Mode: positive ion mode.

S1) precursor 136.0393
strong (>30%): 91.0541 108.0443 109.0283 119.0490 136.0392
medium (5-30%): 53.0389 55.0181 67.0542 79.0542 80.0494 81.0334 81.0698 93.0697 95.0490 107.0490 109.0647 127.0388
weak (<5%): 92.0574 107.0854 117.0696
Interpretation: Composition C7H6NO2+; not identified further. RT 1.4 min.

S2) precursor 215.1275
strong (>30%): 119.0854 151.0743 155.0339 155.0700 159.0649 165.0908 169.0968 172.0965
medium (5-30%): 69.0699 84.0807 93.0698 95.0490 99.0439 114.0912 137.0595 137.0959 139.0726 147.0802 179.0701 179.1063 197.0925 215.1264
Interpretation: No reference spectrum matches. Formula: undetermined. Mass differences fit 2 H2O to 179.1063, C4H8 to 159.0649, C6H10O4 to 69.0699. Small ions: 172.0965 C8H14NO3+, 169.0968 C8H13N2O2+, 159.0649 C7H11O4+, 155.0700 C8H11O3+, 137.0959 C9H13O+, 99.0439 C5H7O2+, 95.0490 C6H7O+, 93.0698 C7H9+, 84.0807 C5H10N+, 69.0699 C5H9+. RT 1.4 min.

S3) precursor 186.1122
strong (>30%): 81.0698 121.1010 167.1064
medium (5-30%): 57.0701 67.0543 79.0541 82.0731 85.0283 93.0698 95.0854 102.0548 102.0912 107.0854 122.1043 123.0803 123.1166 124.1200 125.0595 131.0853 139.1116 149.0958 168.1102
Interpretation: Ion C9H16NO3+, likely [M+H]+ of C9H15NO3; structure open. This scan alone may not settle the call. Estimated probability 0.77. RT 1.4 min.
Fragment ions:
- 125.0595 C7H9O2+
- 123.0803 C8H11O+
- 107.0854 C8H11+
- 102.0912 C5H12NO+
- 102.0548 C4H8NO2+
- 95.0854 C7H11+
- 93.0698 C7H9+
- 85.0283 C4H5O2+
- 81.0698 C6H9+
- 79.0541 C6H7+
- 67.0543 C5H7+
- 57.0701 C4H9+
Possible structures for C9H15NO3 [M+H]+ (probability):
- CC(=O)CC(=O)NC(=O)CC(C)C (in silico), p=0.06
- 2-methyl-N-(3-oxobutanoyl)butanamide, CCC(C)C(=O)NC(=O)CC(C)=O, p=0.05
- N-(3-oxobutanoyl)pentanamide, CCCCC(=O)NC(=O)CC(C)=O, p=0.04
- something else, p=0.85

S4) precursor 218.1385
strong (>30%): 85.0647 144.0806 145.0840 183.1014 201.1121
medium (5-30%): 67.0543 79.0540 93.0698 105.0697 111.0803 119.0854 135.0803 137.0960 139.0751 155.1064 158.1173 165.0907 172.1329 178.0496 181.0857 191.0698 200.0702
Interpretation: Composition C10H20NO4+; not identified further. Estimated probability 1.00. RT 1.4 min.
Fragment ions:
- 201.1121 C10H17O4+
- 183.1014 C10H15O3+
- 172.1329 C9H18NO2+
- 165.0907 C10H13O2+
- 158.1173 C8H16NO2+
- 155.1064 C9H15O2+
- 139.0751 C8H11O2+
- 137.0960 C9H13O+
- 135.0803 C9H11O+
- 119.0854 C9H11+
- 111.0803 C7H11O+
- 105.0697 C8H9+
- 93.0698 C7H9+
- 85.0647 C5H9O+
- 79.0540 C6H7+
- 67.0543 C5H7+

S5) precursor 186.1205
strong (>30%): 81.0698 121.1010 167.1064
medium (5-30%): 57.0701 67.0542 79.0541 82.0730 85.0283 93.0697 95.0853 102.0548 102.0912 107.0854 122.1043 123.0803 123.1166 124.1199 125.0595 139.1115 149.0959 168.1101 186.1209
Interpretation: Ion C10H17O3+, likely [M+H]+ of C10H16O3; structure open. What was isolated is the M+1 isotope of that ion. Estimated probability 0.88. RT 1.4 min.

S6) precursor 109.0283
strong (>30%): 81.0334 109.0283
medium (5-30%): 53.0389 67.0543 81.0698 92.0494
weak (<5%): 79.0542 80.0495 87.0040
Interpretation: Tentatively 5-Hydroxymethyl-2-furancarboxaldehyde, O=Cc1ccc(CO)o1 or a related isomer (C6H6O3, [M+H-H2O]+). Estimated probability 0.54. RT 1.5 min.
Fragment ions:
- 109.0283 C6H5O2+ precursor
- 81.0334 C5H5O+
- 53.0389 C4H5+
Possible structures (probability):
- 5-Hydroxymethyl-2-furancarboxaldehyde, O=Cc1ccc(CO)o1 as [M+H-H2O]+, p=0.27
- 1,4-benzoquinone, O=C1C=CC(=O)C=C1 as [M+H]+, p=0.04
- something else, p=0.69

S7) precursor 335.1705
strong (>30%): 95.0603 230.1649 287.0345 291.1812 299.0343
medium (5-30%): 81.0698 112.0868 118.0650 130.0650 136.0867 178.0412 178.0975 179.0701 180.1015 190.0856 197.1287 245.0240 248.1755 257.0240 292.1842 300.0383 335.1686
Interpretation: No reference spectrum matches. Formula: undetermined. Mass differences fit CO2 to 291.1812. Small ions: 136.0867 C7H10N3+, 130.0650 C9H8N+, 118.0650 C8H8N+, 112.0868 C5H10N3+, 95.0603 C5H7N2+, 81.0698 C6H9+. RT 1.5 min.

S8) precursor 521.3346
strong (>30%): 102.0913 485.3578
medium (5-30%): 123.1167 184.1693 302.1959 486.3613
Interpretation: Tentative composition C30H46N2NaO4+. This ion alone may not settle the call. Estimated probability 0.77. RT 1.5 min.
Fragment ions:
- 302.1959 C16H27N2NaO2+•
- 184.1693 C11H22NO+
- 123.1167 C9H15+
- 102.0913 C5H12NO+

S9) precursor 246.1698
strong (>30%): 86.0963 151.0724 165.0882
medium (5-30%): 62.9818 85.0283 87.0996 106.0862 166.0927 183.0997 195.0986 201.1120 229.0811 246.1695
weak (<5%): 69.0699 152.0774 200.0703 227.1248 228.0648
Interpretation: Tentative composition C12H24NO4+. This scan alone may not settle the call. Estimated probability 0.85. RT 1.5 min.
Fragment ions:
- 246.1695 C12H24NO4+ precursor
- 201.1120 C10H17O4+
- 85.0283 C4H5O2+
- 69.0699 C5H9+

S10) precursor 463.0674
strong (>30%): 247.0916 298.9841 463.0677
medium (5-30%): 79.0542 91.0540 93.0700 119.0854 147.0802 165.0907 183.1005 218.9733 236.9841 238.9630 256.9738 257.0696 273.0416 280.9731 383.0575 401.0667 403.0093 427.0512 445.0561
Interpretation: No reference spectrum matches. Formula candidates: C15H20N4O9PS+, score 0.13. Mass differences fit H2O to 445.0561. Small ions: 119.0854 C9H11+, 93.0700 C7H9+, 91.0540 C7H7+, 79.0542 C6H7+. RT 1.5 min.

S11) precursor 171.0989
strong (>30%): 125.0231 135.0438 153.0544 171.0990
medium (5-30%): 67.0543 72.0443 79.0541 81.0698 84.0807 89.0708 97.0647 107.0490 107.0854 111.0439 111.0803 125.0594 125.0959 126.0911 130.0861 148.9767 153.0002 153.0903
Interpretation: Tentative composition C5H11N6O+. The call may need more than this one scan. Much of the strong signal is not assigned to this ion. RT 1.5 min.

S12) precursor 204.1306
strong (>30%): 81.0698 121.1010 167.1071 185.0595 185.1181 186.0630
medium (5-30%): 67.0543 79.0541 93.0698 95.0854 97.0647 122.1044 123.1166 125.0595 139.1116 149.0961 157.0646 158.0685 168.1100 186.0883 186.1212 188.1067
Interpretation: Ion C10H19O4+, likely [M+H]+ of C10H18O4; structure open. What was isolated is the M+1 isotope of that ion. Estimated probability 0.85. RT 1.6 min.

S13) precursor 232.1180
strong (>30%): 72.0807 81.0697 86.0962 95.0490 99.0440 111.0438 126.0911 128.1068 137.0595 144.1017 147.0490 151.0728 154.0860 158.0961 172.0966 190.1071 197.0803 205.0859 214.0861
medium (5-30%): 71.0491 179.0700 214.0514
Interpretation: Tentative composition C10H18NO5+. Estimated probability 0.59. RT 1.6 min.
Fragment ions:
- 197.0803 C10H13O4+
- 190.1071 C8H16NO4+
- 179.0700 C10H11O3+
- 172.0966 C8H14NO3+
- 154.0860 C8H12NO2+
- 144.1017 C7H14NO2+
- 137.0595 C8H9O2+
- 128.1068 C7H14NO+
- 126.0911 C7H12NO+
- 111.0438 C6H7O2+
- 99.0440 C5H7O2+
- 95.0490 C6H7O+
- 86.0962 C5H12N+
- 81.0697 C6H9+
- 72.0807 C4H10N+
- 71.0491 C4H7O+
Possible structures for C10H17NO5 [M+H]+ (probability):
- 2-acetamidooctanedioic acid, CC(=O)NC(CCCCCC(=O)O)C(=O)O, p=0.10
- something else, p=0.90

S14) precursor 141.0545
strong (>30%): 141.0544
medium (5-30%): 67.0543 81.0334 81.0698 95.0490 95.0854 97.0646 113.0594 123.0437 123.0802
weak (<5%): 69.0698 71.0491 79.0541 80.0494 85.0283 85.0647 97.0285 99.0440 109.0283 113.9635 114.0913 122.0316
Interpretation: Ion C7H9O3+, likely [M+H]+ of C7H8O3; structure open. Estimated probability 0.73. RT 1.6 min.
Fragment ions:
- 141.0544 C7H9O3+ precursor
- 123.0437 C7H7O2+
- 113.0594 C6H9O2+
- 109.0283 C6H5O2+
- 99.0440 C5H7O2+
- 97.0646 C6H9O+
- 97.0285 C5H5O2+
- 95.0490 C6H7O+
- 85.0647 C5H9O+
- 85.0283 C4H5O2+
- 81.0334 C5H5O+
- 79.0541 C6H7+
- 71.0491 C4H7O+
- 69.0698 C5H9+
- 67.0543 C5H7+

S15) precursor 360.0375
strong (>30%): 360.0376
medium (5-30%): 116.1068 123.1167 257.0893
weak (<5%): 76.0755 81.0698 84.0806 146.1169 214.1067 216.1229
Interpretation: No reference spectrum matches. Formula candidates: C12H17ClNNaO6P+, score 0.13. Small ions: 123.1167 C9H15+, 116.1068 C6H14NO+, 84.0806 C5H10N+, 81.0698 C6H9+, 76.0755 C3H10NO+. RT 1.6 min.

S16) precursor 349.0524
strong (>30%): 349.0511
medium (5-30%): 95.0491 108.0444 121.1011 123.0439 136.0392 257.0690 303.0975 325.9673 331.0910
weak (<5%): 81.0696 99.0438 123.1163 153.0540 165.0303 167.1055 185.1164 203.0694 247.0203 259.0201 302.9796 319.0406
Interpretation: Tentative composition C14H14NaO9+. RT 1.6 min.

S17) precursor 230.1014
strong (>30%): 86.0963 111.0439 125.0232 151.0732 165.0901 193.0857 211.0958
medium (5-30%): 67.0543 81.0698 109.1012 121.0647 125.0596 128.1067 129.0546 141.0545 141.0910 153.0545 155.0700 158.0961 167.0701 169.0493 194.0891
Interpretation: Composition C10H16NO5+; not identified further. Estimated probability 0.95. RT 1.6 min.
Fragment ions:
- 169.0493 C8H9O4+
- 167.0701 C9H11O3+
- 155.0700 C8H11O3+
- 153.0545 C8H9O3+
- 141.0910 C8H13O2+
- 141.0545 C7H9O3+
- 129.0546 C6H9O3+
- 125.0596 C7H9O2+
- 125.0232 C6H5O3+
- 121.0647 C8H9O+
- 111.0439 C6H7O2+
- 109.1012 C8H13+
- 81.0698 C6H9+
- 67.0543 C5H7+

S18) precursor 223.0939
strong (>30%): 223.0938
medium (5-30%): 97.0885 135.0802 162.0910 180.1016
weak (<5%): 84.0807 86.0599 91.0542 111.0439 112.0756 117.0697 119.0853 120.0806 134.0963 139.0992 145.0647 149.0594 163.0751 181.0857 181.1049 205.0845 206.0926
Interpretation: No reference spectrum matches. Formula: undetermined. Mass differences fit H2O to 205.0845. Small ions: 120.0806 C8H10N+, 112.0756 C6H10NO+, 111.0439 C6H7O2+, 86.0599 C4H8NO+, 84.0807 C5H10N+. RT 1.6 min.

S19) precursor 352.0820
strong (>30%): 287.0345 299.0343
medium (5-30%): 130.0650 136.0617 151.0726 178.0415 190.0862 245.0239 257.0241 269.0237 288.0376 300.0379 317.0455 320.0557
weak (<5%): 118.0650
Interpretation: Tentatively CC(=O)Nc1ccc(C(O)C(CO)NC(=O)C(Cl)Cl)cc1 (C13H16Cl2N2O4, [M+NH4]+). Estimated probability 0.66. RT 1.6 min.
Fragment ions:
- 320.0557 C12H16Cl2N3O3+
- 317.0455 C13H15Cl2N2O3+
- 299.0343 C13H13Cl2N2O2+
- 287.0345 C12H13Cl2N2O2+
- 269.0237 C12H11Cl2N2O+
- 257.0241 C11H11Cl2N2O+
- 245.0239 C10H11Cl2N2O+
- 190.0862 C11H12NO2+
- 178.0415 C10H9ClN+
- 130.0650 C9H8N+
- 118.0650 C8H8N+
Possible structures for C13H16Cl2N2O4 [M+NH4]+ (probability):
- CC(=O)Nc1ccc(C(O)C(CO)NC(=O)C(Cl)Cl)cc1, p=0.66
- CC(=O)Nc1cccc(C(O)C(CO)NC(=O)C(Cl)Cl)c1 (in silico), p=0.03
- something else, p=0.31

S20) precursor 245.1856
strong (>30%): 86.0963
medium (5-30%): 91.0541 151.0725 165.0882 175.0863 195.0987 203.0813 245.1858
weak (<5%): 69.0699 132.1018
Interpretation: Tentatively H-Leu-Ile-OH, CCC(C)C(NC(=O)C(N)CC(C)C)C(=O)O or a related isomer (C12H24N2O3, [M+H]+). Estimated probability 0.55. RT 1.6 min.
Fragment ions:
- 245.1858 C12H25N2O3+ precursor
- 132.1018 C6H14NO2+
- 91.0541 C7H7+
- 86.0963 C5H12N+
- 69.0699 C5H9+
Possible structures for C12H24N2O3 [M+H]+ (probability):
- Isoleucylisoleucine, CCC(C)C(N)C(=O)NC(C(=O)O)C(C)CC, p=0.09
- H-Leu-Ile-OH, CCC(C)C(NC(=O)C(N)CC(C)C)C(=O)O, p=0.08
- Leucylleucine, CC(C)CC(N)C(=O)NC(CC(C)C)C(=O)O, p=0.07
- H-Ile-Leu-OH, CCC(C)C(N)C(=O)NC(CC(C)C)C(=O)O, p=0.05
- something else, p=0.71

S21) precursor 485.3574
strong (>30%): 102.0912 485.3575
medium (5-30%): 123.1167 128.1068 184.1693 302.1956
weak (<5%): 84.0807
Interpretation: [M+H]+ of C26H48N2O6, probably CC1(C)CC(OC(=O)CCC(=O)OC2CC(C)(C)N(CCO)C(C)(C)C2)CC(C)(C)N1CCO. Estimated probability 0.72. RT 1.6 min.
Fragment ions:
- 485.3575 C26H49N2O6+ precursor
- 302.1956 C15H28NO5+
- 184.1693 C11H22NO+
- 128.1068 C7H14NO+
- 123.1167 C9H15+
- 102.0912 C5H12NO+
- 84.0807 C5H10N+ tetrahydropyridinium (piperidine type)
Possible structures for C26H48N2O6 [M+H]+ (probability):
- CC1(C)CC(OC(=O)CCC(=O)OC2CC(C)(C)N(CCO)C(C)(C)C2)CC(C)(C)N1CCO, p=0.72
- CCON1C(C)(C)CC(OC(=O)CCC(=O)OC2CC(C)(C)N(OCC)C(C)(C)C2)CC1(C)C, p=0.04
- something else, p=0.24

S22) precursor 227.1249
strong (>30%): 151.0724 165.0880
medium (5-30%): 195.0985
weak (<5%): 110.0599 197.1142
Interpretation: Tentative composition C8H15N6O2+. This ion alone may not settle the call. Estimated probability 0.58. RT 1.6 min.
Fragment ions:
- 197.1142 C7H13N6O+
- 195.0985 C7H11N6O+
- 165.0880 C6H9N6+

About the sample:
MS platform: Q Exactive
Sample: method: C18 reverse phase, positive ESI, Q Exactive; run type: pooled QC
Title: Chemical and Genetic Fungal Diversity
